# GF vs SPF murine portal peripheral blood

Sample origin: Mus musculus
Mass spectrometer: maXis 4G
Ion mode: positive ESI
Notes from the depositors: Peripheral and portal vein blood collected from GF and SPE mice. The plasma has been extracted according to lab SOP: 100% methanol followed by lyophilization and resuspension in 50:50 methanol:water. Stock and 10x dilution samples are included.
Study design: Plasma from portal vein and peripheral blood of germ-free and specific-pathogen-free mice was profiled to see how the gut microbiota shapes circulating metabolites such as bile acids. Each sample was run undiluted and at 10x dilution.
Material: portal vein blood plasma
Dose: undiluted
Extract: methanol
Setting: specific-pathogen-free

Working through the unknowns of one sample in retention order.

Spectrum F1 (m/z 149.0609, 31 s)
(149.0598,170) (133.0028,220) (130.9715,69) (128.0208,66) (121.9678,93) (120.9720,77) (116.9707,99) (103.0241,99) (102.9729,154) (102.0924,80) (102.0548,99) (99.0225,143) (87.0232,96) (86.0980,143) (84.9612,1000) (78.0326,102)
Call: Fragments with one fitting formula: 102.0924 C5H12NO+.

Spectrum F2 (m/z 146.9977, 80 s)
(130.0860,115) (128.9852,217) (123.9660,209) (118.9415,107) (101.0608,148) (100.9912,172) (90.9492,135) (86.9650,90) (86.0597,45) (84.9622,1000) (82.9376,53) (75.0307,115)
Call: Likely inorganic or metal-containing ion.

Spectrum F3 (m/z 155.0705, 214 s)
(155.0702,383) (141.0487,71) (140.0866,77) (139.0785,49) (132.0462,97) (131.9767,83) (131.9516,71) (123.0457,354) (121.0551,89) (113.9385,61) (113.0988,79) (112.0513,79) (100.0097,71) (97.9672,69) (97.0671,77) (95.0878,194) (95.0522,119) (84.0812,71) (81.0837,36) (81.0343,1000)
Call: Ion formula probably C8H11O3+.
Peak assignments: m/z 155.0702 C8H11O3+ precursor | m/z 123.0457 C7H7O2+ | m/z 81.0343 C5H5O+
Candidates for C8H10O3 [M+H]+, with the chance of each: methyl 3-(furan-3-yl)propanoate, COC(=O)CCc1ccoc1: 0.10 | Furfuryl propionate, CCC(=O)OCc1ccco1: 0.07 | not listed: 0.83

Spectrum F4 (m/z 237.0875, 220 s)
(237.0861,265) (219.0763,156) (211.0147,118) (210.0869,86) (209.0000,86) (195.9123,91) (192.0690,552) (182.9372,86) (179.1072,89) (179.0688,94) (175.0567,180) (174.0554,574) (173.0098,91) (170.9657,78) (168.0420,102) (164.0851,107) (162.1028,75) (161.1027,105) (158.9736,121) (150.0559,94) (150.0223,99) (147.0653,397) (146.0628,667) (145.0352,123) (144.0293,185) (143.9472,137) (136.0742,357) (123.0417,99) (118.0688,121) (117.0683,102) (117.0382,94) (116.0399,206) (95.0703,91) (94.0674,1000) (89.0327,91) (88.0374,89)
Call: Composition C11H13N2O4+; not identified further. Some main peaks are unassigned, so the spectrum may be mixed.

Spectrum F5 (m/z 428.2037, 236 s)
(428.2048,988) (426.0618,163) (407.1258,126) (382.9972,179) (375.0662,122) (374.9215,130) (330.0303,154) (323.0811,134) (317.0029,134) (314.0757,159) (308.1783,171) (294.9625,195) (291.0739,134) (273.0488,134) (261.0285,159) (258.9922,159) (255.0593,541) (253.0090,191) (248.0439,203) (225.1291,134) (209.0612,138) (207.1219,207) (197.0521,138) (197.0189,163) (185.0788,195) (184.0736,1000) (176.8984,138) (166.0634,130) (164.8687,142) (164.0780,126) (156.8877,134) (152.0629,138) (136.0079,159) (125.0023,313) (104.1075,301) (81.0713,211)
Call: Fragments with one fitting formula: 104.1075 C5H14NO+, 81.0713 C6H9+. Often a marker: 104.1075 (choline); isomers are possible.

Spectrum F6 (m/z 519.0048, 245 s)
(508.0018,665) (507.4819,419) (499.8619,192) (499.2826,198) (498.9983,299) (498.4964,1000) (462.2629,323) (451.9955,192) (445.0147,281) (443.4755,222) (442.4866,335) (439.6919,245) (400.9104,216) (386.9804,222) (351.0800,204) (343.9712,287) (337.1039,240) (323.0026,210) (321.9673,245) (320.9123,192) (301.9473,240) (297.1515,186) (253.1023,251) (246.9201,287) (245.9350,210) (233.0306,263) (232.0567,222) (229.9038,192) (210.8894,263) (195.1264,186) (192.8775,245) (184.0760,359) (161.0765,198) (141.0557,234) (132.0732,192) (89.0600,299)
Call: Fragments with one fitting formula: 141.0557 C7H9O3+, 89.0600 C4H9O2+. Often a marker: 89.0600 (polyethylene glycol unit); isomers are possible.

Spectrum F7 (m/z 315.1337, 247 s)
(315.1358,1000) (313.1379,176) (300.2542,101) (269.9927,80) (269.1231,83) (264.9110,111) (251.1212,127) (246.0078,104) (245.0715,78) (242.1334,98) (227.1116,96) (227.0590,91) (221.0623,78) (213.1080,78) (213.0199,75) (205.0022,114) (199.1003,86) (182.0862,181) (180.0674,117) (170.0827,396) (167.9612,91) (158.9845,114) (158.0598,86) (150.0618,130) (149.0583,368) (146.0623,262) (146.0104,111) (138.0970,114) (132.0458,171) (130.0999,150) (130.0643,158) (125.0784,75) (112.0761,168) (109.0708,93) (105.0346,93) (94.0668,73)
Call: Ion formula probably C17H19N2O4+.

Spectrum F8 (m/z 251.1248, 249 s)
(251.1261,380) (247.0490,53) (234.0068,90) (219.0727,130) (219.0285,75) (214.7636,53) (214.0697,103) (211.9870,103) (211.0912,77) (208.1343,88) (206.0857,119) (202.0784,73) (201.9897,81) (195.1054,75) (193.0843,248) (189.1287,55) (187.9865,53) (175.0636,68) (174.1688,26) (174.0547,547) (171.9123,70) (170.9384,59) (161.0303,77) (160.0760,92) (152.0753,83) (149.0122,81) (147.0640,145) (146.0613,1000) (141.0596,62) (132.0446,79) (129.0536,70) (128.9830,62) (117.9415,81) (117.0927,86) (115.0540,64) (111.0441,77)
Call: Fragments with one fitting formula: 117.0927 C6H13O2+.
